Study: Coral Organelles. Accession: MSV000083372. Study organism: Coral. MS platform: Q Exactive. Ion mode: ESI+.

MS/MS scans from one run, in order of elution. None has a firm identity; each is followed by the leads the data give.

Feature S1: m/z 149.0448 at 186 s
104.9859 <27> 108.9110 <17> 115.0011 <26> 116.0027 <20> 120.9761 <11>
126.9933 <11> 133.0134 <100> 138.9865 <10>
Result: Composition C5H9O5+; not identified further. This scan alone may not settle the call.

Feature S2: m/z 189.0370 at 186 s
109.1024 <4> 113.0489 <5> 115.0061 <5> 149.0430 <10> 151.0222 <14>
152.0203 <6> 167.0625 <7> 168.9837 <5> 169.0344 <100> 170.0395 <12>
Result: Composition C5H10NaO6+; not identified further. Another ion of the same compound would help confirm this. Some main peaks are unassigned, so the spectrum may be mixed.

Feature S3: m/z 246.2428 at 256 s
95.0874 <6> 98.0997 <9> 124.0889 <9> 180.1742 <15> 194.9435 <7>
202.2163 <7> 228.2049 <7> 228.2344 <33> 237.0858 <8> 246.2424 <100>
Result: Composition C14H32NO2+; not identified further. This scan alone may not settle the call.

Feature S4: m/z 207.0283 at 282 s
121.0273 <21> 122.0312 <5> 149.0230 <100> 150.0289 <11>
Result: Ranked ion formulas (unconfirmed): C10H7O5+, score 0.25. Losses from the precursor: C3H2O3 to 121.0273.

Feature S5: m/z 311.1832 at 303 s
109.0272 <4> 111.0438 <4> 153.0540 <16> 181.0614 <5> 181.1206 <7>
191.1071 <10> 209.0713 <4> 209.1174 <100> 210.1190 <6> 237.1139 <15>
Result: Not annotated.

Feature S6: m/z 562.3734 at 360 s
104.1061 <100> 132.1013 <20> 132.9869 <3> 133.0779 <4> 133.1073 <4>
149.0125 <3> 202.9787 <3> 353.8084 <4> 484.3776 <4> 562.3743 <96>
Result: Tentatively LDGCC 22:6, CCC=CCC=CCC=CCC=CCC=CCC=CCCC(=O)OCC(O)COC(OCC[N+](C)(C)C)C(=O)[O-] or a related isomer (C32H51NO7, [M+H]+). This scan alone may not settle the call.
Peaks:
104.1061 C5H14NO+
132.1013 C6H14NO2+
562.3743 precursor
Candidates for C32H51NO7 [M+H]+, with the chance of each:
LDGCC 22:6, CCC=CCC=CCC=CCC=CCC=CCC=CCCC(=O)OCC(O)COC(OCC[N+](C)(C)C)C(=O)[O-] 0.62
something else 0.38

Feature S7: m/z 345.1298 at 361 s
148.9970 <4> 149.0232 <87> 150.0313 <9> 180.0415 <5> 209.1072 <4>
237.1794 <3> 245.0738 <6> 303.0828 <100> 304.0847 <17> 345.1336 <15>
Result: Ion formula probably C17H22NaO6+. The call may need more than this one scan.

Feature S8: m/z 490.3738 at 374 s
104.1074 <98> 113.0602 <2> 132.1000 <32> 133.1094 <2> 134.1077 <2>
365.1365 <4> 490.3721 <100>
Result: Composition C26H52NO7+; not identified further. This scan alone may not settle the call.
Peaks:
104.1074 C5H14NO+
490.3721 precursor
Candidates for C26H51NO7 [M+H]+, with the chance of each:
LDGCC 16:0, CCCCCCCCCCCCCCCC(=O)OCC(O)COC(OCC[N+](C)(C)C)C(=O)[O-] 0.23
something else 0.77

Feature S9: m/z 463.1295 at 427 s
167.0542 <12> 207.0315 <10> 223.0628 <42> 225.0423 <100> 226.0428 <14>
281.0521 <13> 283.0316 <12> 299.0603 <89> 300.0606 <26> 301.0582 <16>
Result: Not annotated.

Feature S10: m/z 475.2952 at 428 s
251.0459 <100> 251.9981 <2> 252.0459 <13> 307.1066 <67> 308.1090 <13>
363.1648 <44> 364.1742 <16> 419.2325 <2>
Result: Ion formula probably C28H44O4P+. This scan alone may not settle the call.

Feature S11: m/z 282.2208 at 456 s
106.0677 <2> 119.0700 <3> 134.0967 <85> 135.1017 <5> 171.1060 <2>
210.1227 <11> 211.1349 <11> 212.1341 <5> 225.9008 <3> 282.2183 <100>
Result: Ranked ion formulas (unconfirmed): C20H28N+, score 0.43. Low-mass fragments fit 134.0967 C9H12N+.

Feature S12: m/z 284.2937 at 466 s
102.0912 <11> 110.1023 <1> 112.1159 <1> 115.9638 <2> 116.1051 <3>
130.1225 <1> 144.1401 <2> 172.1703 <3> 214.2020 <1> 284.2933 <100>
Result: Low-mass fragments fit 172.1703 C10H22NO+, 130.1225 C7H16NO+, 102.0912 C5H12NO+.

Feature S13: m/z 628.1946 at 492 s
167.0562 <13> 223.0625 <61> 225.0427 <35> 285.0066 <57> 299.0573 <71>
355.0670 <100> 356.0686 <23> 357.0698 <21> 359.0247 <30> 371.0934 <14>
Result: Likely siloxane background ion.

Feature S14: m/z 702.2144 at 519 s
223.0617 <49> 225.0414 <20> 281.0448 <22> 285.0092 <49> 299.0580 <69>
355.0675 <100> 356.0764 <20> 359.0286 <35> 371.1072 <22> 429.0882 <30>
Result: Likely siloxane background ion.

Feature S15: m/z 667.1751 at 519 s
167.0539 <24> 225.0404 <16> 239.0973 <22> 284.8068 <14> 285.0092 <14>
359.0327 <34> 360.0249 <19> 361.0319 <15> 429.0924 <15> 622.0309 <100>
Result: Likely siloxane background ion. This scan alone may not settle the call.

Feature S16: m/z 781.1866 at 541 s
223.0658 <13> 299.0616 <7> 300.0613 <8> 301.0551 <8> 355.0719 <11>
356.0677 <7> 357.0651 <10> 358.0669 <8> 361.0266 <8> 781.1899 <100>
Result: Likely siloxane background ion. This scan alone may not settle the call.

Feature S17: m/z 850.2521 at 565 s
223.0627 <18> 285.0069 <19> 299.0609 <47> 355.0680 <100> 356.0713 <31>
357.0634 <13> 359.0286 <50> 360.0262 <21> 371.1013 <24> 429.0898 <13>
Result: Likely siloxane background ion.

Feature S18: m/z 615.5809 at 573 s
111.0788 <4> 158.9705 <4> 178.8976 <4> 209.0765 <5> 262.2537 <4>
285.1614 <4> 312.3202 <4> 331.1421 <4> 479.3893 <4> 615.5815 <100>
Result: Composition C38H76N2NaO2+; not identified further. Another ion of the same compound would help confirm this.

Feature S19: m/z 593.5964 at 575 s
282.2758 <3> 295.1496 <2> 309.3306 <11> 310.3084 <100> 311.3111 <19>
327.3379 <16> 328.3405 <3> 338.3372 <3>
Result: Ion formula probably C38H77N2O2+. This scan alone may not settle the call.

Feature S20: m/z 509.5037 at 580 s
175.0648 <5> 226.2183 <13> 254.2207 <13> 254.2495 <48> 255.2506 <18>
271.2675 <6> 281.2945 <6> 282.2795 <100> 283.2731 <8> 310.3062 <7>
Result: Ion formula probably C32H65N2O2+.
Peaks:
281.2945 C18H37N2+
282.2795 C18H36NO+

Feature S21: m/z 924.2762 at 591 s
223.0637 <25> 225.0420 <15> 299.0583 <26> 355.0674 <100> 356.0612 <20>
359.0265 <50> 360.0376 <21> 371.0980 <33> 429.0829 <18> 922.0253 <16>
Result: Likely siloxane background ion. This scan alone may not settle the call.

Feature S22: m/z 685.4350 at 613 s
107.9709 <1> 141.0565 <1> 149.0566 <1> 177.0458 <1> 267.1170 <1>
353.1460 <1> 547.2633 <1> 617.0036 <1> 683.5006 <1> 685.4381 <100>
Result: Composition C42H63NaO4P+; not identified further. Another ion of the same compound would help confirm this.

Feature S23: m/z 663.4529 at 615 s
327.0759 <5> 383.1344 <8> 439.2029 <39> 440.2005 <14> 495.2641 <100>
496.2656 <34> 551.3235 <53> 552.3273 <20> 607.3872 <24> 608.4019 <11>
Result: Ion formula probably C42H64O4P+. This scan alone may not settle the call.

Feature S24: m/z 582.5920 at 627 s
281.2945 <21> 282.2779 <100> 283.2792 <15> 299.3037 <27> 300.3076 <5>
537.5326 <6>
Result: Ion formula probably C36H76N3O2+. This scan alone may not settle the call.

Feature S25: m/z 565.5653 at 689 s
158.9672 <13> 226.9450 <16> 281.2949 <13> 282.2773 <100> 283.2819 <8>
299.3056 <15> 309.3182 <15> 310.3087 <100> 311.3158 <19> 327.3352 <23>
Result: Composition C36H73N2O2+; not identified further. This scan alone may not settle the call.

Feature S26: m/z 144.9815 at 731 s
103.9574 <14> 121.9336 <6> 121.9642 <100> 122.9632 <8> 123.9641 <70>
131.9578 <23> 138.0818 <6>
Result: Likely inorganic or metal-containing ion.

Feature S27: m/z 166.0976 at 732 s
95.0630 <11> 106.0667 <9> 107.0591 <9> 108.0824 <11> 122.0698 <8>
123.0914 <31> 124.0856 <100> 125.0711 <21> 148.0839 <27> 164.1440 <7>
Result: Ion formula probably C8H12N3O+. This scan alone may not settle the call.

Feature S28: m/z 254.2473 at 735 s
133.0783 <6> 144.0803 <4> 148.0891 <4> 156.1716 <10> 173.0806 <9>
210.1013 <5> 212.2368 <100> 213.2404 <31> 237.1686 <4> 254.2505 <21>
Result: C16H32NO+; most likely C16H31NO as [M+H]+. No structure assigned. This scan alone may not settle the call.
Peaks:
212.2368 C14H30N+ (C2H2O lost)
254.2505 precursor

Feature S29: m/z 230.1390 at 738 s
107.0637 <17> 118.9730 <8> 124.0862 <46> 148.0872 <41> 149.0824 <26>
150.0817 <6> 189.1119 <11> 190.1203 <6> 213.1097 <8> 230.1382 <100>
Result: Ion formula probably C11H20NO4+. This scan alone may not settle the call.

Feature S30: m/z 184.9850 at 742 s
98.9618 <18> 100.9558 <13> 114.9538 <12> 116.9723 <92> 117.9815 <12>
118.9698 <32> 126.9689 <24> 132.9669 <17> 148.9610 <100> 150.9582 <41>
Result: Likely inorganic or metal-containing ion.
